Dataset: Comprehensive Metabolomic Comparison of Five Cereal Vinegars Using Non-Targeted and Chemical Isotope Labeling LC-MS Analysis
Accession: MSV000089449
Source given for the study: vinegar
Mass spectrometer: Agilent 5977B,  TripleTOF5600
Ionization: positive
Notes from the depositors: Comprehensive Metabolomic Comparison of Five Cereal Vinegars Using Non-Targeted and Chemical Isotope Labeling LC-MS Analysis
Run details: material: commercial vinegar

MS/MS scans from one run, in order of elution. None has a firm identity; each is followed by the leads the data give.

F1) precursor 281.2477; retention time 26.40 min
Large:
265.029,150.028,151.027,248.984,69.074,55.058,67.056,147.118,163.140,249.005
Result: Ion formula probably C18H33O2+. Some main peaks are unassigned, so the spectrum may be mixed.

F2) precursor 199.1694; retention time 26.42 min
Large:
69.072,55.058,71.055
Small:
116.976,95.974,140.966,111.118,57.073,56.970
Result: Composition C12H23O2+; not identified further. This scan alone may not settle the call. Some main peaks are unassigned, so the spectrum may be mixed.

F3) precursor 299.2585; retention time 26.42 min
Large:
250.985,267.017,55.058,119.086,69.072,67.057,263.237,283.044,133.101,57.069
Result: Composition C18H35O3+; not identified further. Some main peaks are unassigned, so the spectrum may be mixed.

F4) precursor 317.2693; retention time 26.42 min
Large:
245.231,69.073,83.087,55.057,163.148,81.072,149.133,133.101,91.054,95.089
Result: Ion formula probably C18H37O4+. Another ion of the same compound would help confirm this. Some main peaks are unassigned, so the spectrum may be mixed.

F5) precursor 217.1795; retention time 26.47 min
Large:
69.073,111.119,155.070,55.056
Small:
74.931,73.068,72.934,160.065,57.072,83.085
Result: Composition C12H25O3+; not identified further. This scan alone may not settle the call. Some main peaks are unassigned, so the spectrum may be mixed.

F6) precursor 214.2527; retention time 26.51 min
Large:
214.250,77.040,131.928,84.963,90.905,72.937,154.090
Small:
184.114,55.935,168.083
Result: No confident match or formula.

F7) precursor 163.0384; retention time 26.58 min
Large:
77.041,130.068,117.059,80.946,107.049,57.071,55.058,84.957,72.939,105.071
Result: C9H7O3+; most likely C9H6O3 as [M+H]+. No structure assigned. Some main peaks are unassigned, so the spectrum may be mixed.

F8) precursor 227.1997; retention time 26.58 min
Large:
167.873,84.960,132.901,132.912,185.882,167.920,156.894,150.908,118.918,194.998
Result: Not annotated.

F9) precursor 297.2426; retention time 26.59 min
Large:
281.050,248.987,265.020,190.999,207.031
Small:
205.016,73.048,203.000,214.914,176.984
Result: Reads as siloxane background ion.

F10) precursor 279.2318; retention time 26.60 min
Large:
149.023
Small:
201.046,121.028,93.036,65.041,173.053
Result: Ion formula probably C18H31O2+. This spectrum alone may not be enough to confirm it. Some main peaks are unassigned, so the spectrum may be mixed.

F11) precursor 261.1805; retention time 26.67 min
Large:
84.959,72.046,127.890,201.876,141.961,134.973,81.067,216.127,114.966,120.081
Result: Not annotated.

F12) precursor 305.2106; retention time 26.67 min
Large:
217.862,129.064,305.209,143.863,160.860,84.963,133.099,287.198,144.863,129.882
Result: Ion formula probably C19H29O3+. Some main peaks are unassigned, so the spectrum may be mixed.

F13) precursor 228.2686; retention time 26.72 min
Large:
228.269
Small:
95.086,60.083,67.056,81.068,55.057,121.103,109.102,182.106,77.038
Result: Ion formula probably C15H34N+.

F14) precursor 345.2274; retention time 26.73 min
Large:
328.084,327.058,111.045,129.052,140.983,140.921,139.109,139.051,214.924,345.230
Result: Not annotated.

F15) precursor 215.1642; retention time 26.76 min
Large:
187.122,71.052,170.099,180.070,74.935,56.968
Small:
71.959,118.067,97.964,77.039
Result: No annotation.
